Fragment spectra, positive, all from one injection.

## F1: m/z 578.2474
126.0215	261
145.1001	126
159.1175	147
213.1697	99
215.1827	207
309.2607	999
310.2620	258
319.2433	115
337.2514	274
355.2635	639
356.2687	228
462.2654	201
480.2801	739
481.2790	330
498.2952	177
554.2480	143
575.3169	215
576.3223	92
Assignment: Likely formula C26H43NO9S2 ([M+H]+, ion C26H44NO9S2+). Class: Steroids and steroid derivatives. (p = 0.89). RT = 244 s.
Fragment ions: 126.0215 = C2H8NO3S+; 145.1001 = C11H13+; 159.1175 = C12H15+; 215.1827 = C13H27S+; 337.2514 = C24H33O+; 355.2635 = C24H35O2+; 480.2801 = C26H42NO5S+; 481.2790 = C26H41O8+
Candidates for C26H43NO9S2 [M+H]+, with the chance of each: CC(CCC(=O)NCCS(=O)(=O)O)C1CCC2C3CCC4CC(OS(=O)(=O)O)CCC4(C)C3CC(=O)C12C (in silico), p=0.15; none of these, p=0.85

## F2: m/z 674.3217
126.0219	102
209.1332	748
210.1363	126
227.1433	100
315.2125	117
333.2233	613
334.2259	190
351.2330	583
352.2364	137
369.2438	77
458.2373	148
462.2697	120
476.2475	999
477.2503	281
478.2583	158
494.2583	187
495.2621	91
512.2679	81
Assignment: Ion formula probably C32H52NO12S+. (p = 0.59). RT = 233 s.
Fragment ions: 126.0219 = C2H8NO3S+; 209.1332 = C16H17+; 227.1433 = C16H19O+; 458.2373 = C22H36NO9+; 478.2583 = C29H36NO5+; 494.2583 = C26H40NO6S+; 512.2679 = C26H42NO7S+
Candidates for C32H51NO12S [M+H]+, with the chance of each: CC(CCC(=O)NCCS(=O)(=O)O)C1CCC2C3C(O)CC4=CC(=O)CCC4(C)C3CC(OC3OC(CO)C(O)C(O)C3O)C12C (in silico), p=0.08; CC(CCC(=O)NCCS(=O)(=O)O)C1CCC2C3C(OC4OC(CO)C(O)C(O)C4O)CC4=CC(=O)CCC4(C)C3CC(O)C12C (in silico), p=0.04; none of these, p=0.88

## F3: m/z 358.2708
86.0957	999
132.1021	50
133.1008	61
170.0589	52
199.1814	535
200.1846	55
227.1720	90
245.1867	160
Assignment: Likely formula C18H35N3O4 ([M+H]+, ion C18H36N3O4+). (p = 0.98). RT = 212 s.
Fragment ions: 86.0957 = C5H12N+; 132.1021 = C6H14NO2+; 133.1008 = C10H13+; 199.1814 = C11H23N2O+; 245.1867 = C12H25N2O3+
Candidates for C18H35N3O4 [M+H]+, with the chance of each: Leu-leu-leu, CC(C)CC(N)C(=O)NC(CC(C)C)C(=O)NC(CC(C)C)C(=O)O, p=0.15; Ile-Ile-Ile, CCC(C)C(N)C(=O)NC(C(=O)NC(C(=O)O)C(C)CC)C(C)CC, p=0.04; none of these, p=0.81

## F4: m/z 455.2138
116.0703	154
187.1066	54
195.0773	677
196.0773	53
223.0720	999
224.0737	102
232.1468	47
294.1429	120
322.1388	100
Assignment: Ion formula probably C20H31N4O8+. The call may need more than this one scan. (p = 0.54). RT = 109 s.
Fragment ions: 116.0703 = C5H10NO2+; 187.1066 = C8H15N2O3+; 195.0773 = C9H11N2O3+; 196.0773 = C13H10NO+; 223.0720 = C10H11N2O4+; 322.1388 = C15H20N3O5+

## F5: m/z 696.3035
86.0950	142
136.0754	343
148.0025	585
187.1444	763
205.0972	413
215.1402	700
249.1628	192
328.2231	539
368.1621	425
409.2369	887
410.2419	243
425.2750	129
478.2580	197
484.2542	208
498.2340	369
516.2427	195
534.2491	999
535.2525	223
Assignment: Ion formula probably C32H51NNaO12S+. (p = 0.50). RT = 234 s.
Fragment ions: 136.0754 = C8H10NO+; 215.1402 = C13H20NaO+
Candidates for C32H51NO12S [M+Na]+, with the chance of each: CC(CCC(=O)NCCS(=O)(=O)O)C1CCC2C3C(O)CC4=CC(=O)CCC4(C)C3CC(OC3OC(CO)C(O)C(O)C3O)C12C (in silico), p=0.14; none of these, p=0.86

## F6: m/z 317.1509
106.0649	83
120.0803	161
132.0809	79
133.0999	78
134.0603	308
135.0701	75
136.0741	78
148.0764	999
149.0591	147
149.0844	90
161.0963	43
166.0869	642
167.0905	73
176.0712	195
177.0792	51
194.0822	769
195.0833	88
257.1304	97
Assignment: Likely formula C17H20N2O4 ([M+H]+, ion C17H21N2O4+). (p = 0.85). RT = 228 s.
Fragment ions: 106.0649 = C7H8N+; 120.0803 = C8H10N+; 132.0809 = C9H10N+; 134.0603 = C8H8NO+; 148.0764 = C9H10NO+; 149.0591 = C9H9O2+; 161.0963 = C11H13O+; 166.0869 = C9H12NO2+; 176.0712 = C10H10NO2+; 194.0822 = C10H12NO3+; 257.1304 = C15H17N2O2+
Candidates for C17H20N2O4 [M+H]+, with the chance of each: Cc1c(C=O)[nH]c(Cc2[nH]c(C=O)c(C)c2CCC(=O)O)c1C (in silico), p=0.13; Cc1c(C=O)[nH]c(Cc2[nH]c(C=O)c(CCC(=O)O)c2C)c1C (in silico), p=0.03; none of these, p=0.84

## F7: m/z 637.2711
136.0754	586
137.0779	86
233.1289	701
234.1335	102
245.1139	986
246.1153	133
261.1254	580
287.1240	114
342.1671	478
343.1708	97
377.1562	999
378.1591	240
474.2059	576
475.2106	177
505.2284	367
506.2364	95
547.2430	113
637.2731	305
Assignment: Likely formula C29H40N4O12 ([M+H]+, ion C29H41N4O12+). (p = 0.75). RT = 27 s.
Fragment ions: 136.0754 = C8H10NO+; 233.1289 = C13H17N2O2+; 245.1139 = C10H17N2O5+; 261.1254 = C14H17N2O3+; 287.1240 = C12H19N2O6+; 342.1671 = C15H24N3O6+; 377.1562 = C15H25N2O9+; 547.2430 = C26H35N4O9+; 637.2731 = precursor

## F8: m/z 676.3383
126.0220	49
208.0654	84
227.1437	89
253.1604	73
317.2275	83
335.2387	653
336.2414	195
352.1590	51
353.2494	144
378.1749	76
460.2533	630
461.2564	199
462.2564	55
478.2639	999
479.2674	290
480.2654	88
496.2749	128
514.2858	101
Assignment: Likely formula C32H53NO12S ([M+H]+, ion C32H54NO12S+). Class: Steroids and steroid derivatives. (p = 0.83). RT = 246 s.
Fragment ions: 126.0220 = C2H8NO3S+; 208.0654 = C7H14NO4S+; 227.1437 = C16H19O+; 317.2275 = C24H29+; 460.2533 = C22H38NO9+; 480.2654 = C22H42NO8S+; 496.2749 = C26H42NO6S+

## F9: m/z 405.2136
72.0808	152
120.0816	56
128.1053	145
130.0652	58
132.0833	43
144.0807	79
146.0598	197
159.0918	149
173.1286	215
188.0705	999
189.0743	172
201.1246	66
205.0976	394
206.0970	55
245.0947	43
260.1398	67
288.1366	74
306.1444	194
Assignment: Likely CC(C)C(N)C(=O)NC(C(=O)NC(Cc1c[nH]c2ccccc12)C(=O)O)C(C)O or a close isomer (C20H28N4O5, [M+H]+). Class: Polypeptides. (p = 0.73). RT = 181 s.
Fragment ions: 72.0808 = C4H10N+; 120.0816 = C8H10N+; 130.0652 = C9H8N+; 144.0807 = C10H10N+; 146.0598 = C9H8NO+; 159.0918 = C10H11N2+; 173.1286 = C8H17N2O2+; 188.0705 = C11H10NO2+; 201.1246 = C9H17N2O3+; 205.0976 = C11H13N2O2+; 206.0970 = C15H12N+; 260.1398 = C14H18N3O2+; 306.1444 = C15H20N3O4+
Candidates for C20H28N4O5 [M+H]+, with the chance of each: CC(C)C(N)C(=O)NC(C(=O)NC(Cc1c[nH]c2ccccc12)C(=O)O)C(C)O, p=0.73; none of these, p=0.27

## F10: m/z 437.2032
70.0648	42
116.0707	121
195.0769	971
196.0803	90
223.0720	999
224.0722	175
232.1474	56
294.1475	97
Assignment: Ion formula probably C20H29N4O7+. (p = 0.58). RT = 147 s.
Fragment ions: 70.0648 = C4H8N+; 116.0707 = C5H10NO2+; 195.0769 = C9H11N2O3+; 223.0720 = C10H11N2O4+; 224.0722 = C14H10NO2+

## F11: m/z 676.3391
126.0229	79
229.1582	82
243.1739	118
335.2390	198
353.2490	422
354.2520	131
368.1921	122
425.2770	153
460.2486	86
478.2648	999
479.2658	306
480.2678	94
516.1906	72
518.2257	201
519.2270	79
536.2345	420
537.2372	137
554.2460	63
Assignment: Likely formula C32H53NO12S ([M+H]+, ion C32H54NO12S+). Class: Steroids and steroid derivatives. This scan alone may not settle the call. (p = 0.83). RT = 241 s.
Fragment ions: 126.0229 = C2H8NO3S+; 229.1582 = C16H21O+; 243.1739 = C17H23O+; 425.2770 = C20H41O9+; 516.1906 = C23H34NO10S+

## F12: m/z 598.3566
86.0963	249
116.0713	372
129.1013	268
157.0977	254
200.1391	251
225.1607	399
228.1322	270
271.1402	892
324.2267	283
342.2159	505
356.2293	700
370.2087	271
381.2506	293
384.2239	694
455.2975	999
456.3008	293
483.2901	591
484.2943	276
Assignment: Likely formula C27H47N7O8 ([M+H]+, ion C27H48N7O8+). Class: Polypeptides. (p = 0.80). RT = 192 s.
Fragment ions: 86.0963 = C5H12N+; 116.0713 = C5H10NO2+; 157.0977 = C7H13N2O2+; 200.1391 = C9H18N3O2+; 225.1607 = C12H21N2O2+; 228.1322 = C5H18N5O5+; 483.2901 = C22H39N6O6+

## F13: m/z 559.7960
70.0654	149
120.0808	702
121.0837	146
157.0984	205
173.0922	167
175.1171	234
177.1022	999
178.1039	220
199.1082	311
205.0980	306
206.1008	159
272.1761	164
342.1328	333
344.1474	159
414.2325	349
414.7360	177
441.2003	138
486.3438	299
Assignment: Fragments with one fitting formula: 70.0654 C4H8N+. Formula: undetermined. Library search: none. RT = 212 s

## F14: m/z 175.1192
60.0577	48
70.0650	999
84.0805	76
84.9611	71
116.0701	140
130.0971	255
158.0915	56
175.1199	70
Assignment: [M+H]+ of C6H14N4O2, probably Arginine, NC(N)=NCCCC(N)C(=O)O. Class: Carboxylic acids and derivatives. (p = 0.84). RT = 12 s.
Fragment ions: 70.0650 = C4H8N+; 84.0805 = C5H10N+; 116.0701 = C5H10NO2+ (*CCCC(N)C(=O)O); 130.0971 = C5H12N3O+; 158.0915 = C6H12N3O2+; 175.1199 = precursor
Candidates for C6H14N4O2 [M+H]+, with the chance of each: Arginine, NC(N)=NCCCC(N)C(=O)O, p=0.84; none of these, p=0.16

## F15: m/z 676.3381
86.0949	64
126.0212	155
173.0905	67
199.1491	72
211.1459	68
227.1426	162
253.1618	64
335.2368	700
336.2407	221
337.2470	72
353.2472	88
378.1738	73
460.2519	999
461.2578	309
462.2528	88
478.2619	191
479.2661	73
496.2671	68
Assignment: Likely formula C32H53NO12S ([M+H]+, ion C32H54NO12S+). Class: Steroids and steroid derivatives. (p = 0.79). RT = 229 s.
Fragment ions: 126.0212 = C2H8NO3S+; 199.1491 = C15H19+; 227.1426 = C16H19O+; 253.1618 = C15H25OS+; 335.2368 = C24H31O+; 353.2472 = C24H33O2+

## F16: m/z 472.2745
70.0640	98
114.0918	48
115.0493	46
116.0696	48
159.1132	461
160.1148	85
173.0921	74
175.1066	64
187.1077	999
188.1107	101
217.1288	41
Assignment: Ion formula probably C21H38N5O7+. (p = 0.53). RT = 143 s.
Fragment ions: 70.0640 = C4H8N+; 114.0918 = C6H12NO+; 159.1132 = C7H15N2O2+; 173.0921 = C7H13N2O3+; 187.1077 = C8H15N2O3+; 217.1288 = C8H17N4O3+

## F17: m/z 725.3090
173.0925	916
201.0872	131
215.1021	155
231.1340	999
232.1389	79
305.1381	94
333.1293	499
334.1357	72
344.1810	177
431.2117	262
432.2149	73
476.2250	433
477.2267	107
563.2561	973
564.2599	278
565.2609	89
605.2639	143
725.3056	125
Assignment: Ion formula probably C29H49N4O17+. (p = 0.71). RT = 24 s.
Fragment ions: 173.0925 = C7H13N2O3+; 201.0872 = C8H13N2O4+; 215.1021 = C9H15N2O4+; 231.1340 = C10H19N2O4+; 344.1810 = C15H26N3O6+; 476.2250 = C20H34N3O10+; 725.3056 = precursor

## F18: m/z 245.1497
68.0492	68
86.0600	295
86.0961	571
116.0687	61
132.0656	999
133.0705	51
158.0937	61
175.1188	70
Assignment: [M+H]+ of C11H20N2O4; a weak lead is CC(C)CC(N)C(=O)N1CC(O)CC1C(=O)O or something close to it. Class: Carboxylic acids and derivatives. (p = 0.69). RT = 24 s.
Fragment ions: 68.0492 = C4H6N+; 86.0600 = C4H8NO+; 86.0961 = C5H12N+; 132.0656 = C5H10NO3+
Candidates for C11H20N2O4 [M+H]+, with the chance of each: CC(C)CC(N)C(=O)N1CC(O)CC1C(=O)O, p=0.69; isoleucyl-hydroxyproline, CCC(C)C(N)C(=O)N1CC(O)CC1C(=O)O, p=0.13; none of these, p=0.18

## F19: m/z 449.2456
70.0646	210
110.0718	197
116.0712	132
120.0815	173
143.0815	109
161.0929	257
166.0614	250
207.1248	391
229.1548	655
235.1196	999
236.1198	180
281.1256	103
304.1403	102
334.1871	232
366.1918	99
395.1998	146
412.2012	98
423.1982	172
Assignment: Likely magnesium adduct ion: MgC17H37N4O8+. (p = 0.81). RT = 210 s

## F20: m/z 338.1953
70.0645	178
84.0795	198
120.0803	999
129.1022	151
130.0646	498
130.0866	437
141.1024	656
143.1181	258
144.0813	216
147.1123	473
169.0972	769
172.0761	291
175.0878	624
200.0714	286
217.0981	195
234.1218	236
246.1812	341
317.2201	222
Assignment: Ion formula probably C16H29NNaO5+. This ion alone may not settle the call. RT = 160 s

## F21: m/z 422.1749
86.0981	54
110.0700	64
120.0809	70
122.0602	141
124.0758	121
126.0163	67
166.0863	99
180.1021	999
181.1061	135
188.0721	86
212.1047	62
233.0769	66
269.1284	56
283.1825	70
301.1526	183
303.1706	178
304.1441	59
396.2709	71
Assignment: Fragments with one fitting formula: 120.0809 C8H10N+, 86.0981 C5H12N+. Formula: undetermined. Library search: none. RT = 211 s

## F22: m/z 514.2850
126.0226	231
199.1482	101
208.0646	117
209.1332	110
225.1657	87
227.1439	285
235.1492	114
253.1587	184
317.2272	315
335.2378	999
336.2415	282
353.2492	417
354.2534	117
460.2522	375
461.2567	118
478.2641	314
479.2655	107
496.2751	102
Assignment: [M+H]+ of C26H43NO7S, probably 7-oxo-taurodeoxycholate, CC(CCC(=O)NCCS(=O)(=O)O)C1CCC2C3C(=O)CC4CC(O)CCC4(C)C3CC(O)C12C. Class: Steroids and steroid derivatives. (p = 0.70). RT = 248 s.
Fragment ions: 126.0226 = C2H8NO3S+; 199.1482 = C15H19+; 208.0646 = C7H14NO4S+ (*C(C)CCC(=O)NCCS(=O)(=O)O); 209.1332 = C16H17+; 227.1439 = C16H19O+; 235.1492 = C18H19+; 253.1587 = C18H21O+; 317.2272 = C24H29+; 335.2378 = C24H31O+; 460.2522 = C26H38NO4S+; 478.2641 = C26H40NO5S+; 496.2751 = C26H42NO6S+
Candidates for C26H43NO7S [M+H]+, with the chance of each: 7-oxo-taurodeoxycholate, CC(CCC(=O)NCCS(=O)(=O)O)C1CCC2C3C(=O)CC4CC(O)CCC4(C)C3CC(O)C12C, p=0.70; none of these, p=0.30

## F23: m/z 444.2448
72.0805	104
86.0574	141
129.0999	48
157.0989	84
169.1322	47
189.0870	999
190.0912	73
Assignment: Likely formula C19H33N5O7 ([M+H]+, ion C19H34N5O7+). Class: Carboxylic acids and derivatives. (p = 0.81). RT = 57 s.
Fragment ions: 72.0805 = C4H10N+; 157.0989 = C7H13N2O2+; 189.0870 = C7H13N2O4+

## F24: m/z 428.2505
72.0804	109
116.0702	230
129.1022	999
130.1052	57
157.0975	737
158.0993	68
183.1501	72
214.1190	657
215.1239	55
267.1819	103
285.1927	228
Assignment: [M+H]+ of C19H33N5O6; a weak lead is CC(C)C(NC(=O)CN)C(=O)NCC(=O)NC(C(=O)N1CCCC1C(=O)O)C(C)C or something close to it. Class: Polypeptides. (p = 0.61). RT = 156 s.
Fragment ions: 72.0804 = C4H10N+; 116.0702 = C5H10NO2+; 129.1022 = C6H13N2O+; 157.0975 = C7H13N2O2+; 183.1501 = C10H19N2O+; 214.1190 = C9H16N3O3+; 285.1927 = C13H25N4O3+
Candidates for C19H33N5O6 [M+H]+, with the chance of each: CC(C)C(NC(=O)CN)C(=O)NCC(=O)NC(C(=O)N1CCCC1C(=O)O)C(C)C, p=0.61; none of these, p=0.39

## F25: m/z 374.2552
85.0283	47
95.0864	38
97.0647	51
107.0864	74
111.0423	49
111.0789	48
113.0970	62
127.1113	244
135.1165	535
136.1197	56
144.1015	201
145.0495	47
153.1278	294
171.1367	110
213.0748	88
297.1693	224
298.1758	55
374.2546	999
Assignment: Likely formula C19H35NO6 ([M+H]+, ion C19H36NO6+). (p = 0.78). RT = 229 s.
Fragment ions: 85.0283 = C4H5O2+; 95.0864 = C7H11+; 97.0647 = C6H9O+; 107.0864 = C8H11+; 113.0970 = C7H13O+; 127.1113 = C8H15O+; 135.1165 = C10H15+; 144.1015 = C7H14NO2+; 145.0495 = C6H9O4+; 153.1278 = C10H17O+; 297.1693 = C16H25O5+; 374.2546 = precursor
Candidates for C19H35NO6 [M+H]+, with the chance of each: CCCCCC(O)C1CCC(CC(=O)OC(CC(=O)[O-])C[N+](C)(C)C)O1 (in silico), p=0.12; none of these, p=0.88

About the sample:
Source: Acinonyx jubatus
Instrument: maXis
Preparation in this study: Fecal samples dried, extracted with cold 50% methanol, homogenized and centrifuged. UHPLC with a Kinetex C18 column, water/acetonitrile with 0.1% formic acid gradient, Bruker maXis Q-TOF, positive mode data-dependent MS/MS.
This injection: extract: 50% methanol; method: C18 UHPLC, maXis Q-TOF, positive mode; material: feces; treatment: diet transition phase 2
Study: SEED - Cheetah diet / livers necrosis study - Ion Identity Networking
